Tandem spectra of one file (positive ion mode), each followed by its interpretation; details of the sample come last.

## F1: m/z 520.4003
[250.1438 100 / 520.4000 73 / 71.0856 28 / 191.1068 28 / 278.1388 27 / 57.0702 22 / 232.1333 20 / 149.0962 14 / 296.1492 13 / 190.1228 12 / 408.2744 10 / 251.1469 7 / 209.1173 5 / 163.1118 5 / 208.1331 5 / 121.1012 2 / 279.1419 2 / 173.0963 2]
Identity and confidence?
Ion formula probably C31H54NO5+. Eluted at 9.6 min.
Peak formulas, by exact mass: 57.0702 C4H9+; 71.0856 C5H11+; 149.0962 C10H13O+; 163.1118 C11H15O+; 190.1228 C12H16NO+; 191.1068 C12H15O2+; 208.1331 C12H18NO2+; 209.1173 C12H17O3+; 232.1333 C14H18NO2+; 250.1438 C14H20NO3+; 278.1388 C15H20NO4+; 296.1492 C15H22NO5+; 408.2744 C23H38NO5+; 520.4000 C31H54NO5+ precursor

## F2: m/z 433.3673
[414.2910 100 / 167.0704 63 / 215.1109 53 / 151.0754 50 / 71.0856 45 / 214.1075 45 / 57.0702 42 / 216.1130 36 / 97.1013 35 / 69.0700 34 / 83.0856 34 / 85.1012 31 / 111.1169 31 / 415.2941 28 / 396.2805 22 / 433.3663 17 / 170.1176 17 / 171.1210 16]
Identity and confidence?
Ion C28H49O3+, likely [M+H]+ of C28H48O3; structure open. Likely class: Prenol lipids. Eluted at 9.7 min.
Peak formulas, by exact mass: 57.0702 C4H9+; 69.0700 C5H9+; 71.0856 C5H11+; 83.0856 C6H11+; 85.1012 C6H13+; 97.1013 C7H13+; 111.1169 C8H15+; 151.0754 C9H11O2+; 167.0704 C9H11O3+; 433.3663 C28H49O3+ precursor

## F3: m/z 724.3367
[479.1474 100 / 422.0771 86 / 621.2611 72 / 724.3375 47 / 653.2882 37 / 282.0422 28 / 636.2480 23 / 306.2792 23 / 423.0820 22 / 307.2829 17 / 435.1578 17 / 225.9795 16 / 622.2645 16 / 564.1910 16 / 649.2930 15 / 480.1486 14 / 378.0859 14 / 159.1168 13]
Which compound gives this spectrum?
Low-mass fragments fit 159.1168 C12H15+. Eluted at 9.8 min.

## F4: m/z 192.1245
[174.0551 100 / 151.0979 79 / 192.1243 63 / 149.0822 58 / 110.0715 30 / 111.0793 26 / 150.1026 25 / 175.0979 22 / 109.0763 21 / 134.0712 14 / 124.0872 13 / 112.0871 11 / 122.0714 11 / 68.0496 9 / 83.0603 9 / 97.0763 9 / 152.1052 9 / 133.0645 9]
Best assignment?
Ion formula probably C9H14N5+. Eluted at 10.5 min.
Peak formulas, by exact mass: 68.0496 C4H6N+; 83.0603 C4H7N2+; 97.0763 C5H9N2+ (loss of C4H5N3); 109.0763 C6H9N2+ (loss of C3H5N3); 110.0715 C5H8N3+ (loss of C4H6N2); 112.0871 C5H10N3+ (loss of C4H4N2); 122.0714 C6H8N3+ (loss of C3H6N2); 124.0872 C6H10N3+ (loss of C3H4N2); 134.0712 C7H8N3+ (loss of C2H6N2); 149.0822 C7H9N4+ (loss of C2H5N); 150.1026 C8H12N3+ (loss of CH2N2); 151.0979 C7H11N4+ (loss of C2H3N); 175.0979 C9H11N4+ (loss of NH3); 192.1243 C9H14N5+ precursor

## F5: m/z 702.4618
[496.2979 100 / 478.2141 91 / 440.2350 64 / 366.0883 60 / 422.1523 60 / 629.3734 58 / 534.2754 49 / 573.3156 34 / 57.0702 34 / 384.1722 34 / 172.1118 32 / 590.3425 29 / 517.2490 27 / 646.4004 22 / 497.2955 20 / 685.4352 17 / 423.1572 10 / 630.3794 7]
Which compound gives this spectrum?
Ion formula probably C42H66NNaO4P+. This ion alone may not settle the call. Eluted at 11.2 min.
Peak formulas, by exact mass: 57.0702 C4H9+; 172.1118 C12H14N+; 440.2350 C26H35NO3P+; 496.2979 C30H43NO3P+; 517.2490 C30H39NaO4P+; 534.2754 C30H42NNaO4P+; 629.3734 C38H55NaO4P+ (loss of C4H11N); 646.4004 C38H58NNaO4P+ (loss of C4H8); 685.4352 C42H63NaO4P+ (loss of NH3)

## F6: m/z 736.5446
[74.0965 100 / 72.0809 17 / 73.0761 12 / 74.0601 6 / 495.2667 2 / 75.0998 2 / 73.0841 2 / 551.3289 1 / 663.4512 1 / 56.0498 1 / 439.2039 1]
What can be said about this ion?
Low-mass fragments fit 74.0965 C4H12N+, 74.0601 C3H8NO+, 73.0761 C3H9N2+, 72.0809 C4H10N+. Formula candidates: C39H75N3NaO8+ (score 0.10, explains 86%). Eluted at 11.3 min.

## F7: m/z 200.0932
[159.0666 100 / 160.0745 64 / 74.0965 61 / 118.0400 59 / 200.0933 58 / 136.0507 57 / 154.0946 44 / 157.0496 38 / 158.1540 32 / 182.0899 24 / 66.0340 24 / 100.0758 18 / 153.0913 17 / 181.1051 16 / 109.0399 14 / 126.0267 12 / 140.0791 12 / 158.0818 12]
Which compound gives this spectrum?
Ion formula probably C10H10N5+. Eluted at 11.8 min.

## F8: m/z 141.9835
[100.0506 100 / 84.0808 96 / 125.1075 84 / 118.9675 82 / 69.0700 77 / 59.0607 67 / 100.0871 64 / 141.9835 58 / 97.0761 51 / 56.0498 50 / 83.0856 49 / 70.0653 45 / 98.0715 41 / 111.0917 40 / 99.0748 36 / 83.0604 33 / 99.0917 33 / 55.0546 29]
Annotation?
No confident match or formula. Eluted at 11.9 min.

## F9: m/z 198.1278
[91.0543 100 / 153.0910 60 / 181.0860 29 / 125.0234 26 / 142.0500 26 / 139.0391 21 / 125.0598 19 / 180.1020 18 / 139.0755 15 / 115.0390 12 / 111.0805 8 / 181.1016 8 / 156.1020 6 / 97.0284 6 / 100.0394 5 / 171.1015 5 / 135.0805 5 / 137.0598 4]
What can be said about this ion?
The ion is C14H16N+. Eluted at 12.1 min.

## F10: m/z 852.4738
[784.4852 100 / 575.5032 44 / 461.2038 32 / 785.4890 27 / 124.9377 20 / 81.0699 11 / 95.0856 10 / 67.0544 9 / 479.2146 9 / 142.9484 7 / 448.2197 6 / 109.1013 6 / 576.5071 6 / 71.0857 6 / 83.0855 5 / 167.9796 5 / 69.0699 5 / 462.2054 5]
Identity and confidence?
Low-mass fragments fit 109.1013 C8H13+, 95.0856 C7H11+, 83.0855 C6H11+, 81.0699 C6H9+, 71.0857 C5H11+, 67.0544 C5H7+. Eluted at 12.1 min.

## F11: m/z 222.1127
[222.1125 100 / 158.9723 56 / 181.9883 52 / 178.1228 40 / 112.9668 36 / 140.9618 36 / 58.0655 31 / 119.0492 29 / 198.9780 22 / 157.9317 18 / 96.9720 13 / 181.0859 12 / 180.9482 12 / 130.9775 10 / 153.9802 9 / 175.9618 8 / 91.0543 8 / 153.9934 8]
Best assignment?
Ion formula probably C12H16NO3+. Much of the strong signal is not assigned to this ion. Eluted at 12.1 min.

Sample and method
Acquired on: Q Exactive
Sample: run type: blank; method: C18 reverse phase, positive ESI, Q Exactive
Dataset: Chemical and Genetic Fungal Diversity
MassIVE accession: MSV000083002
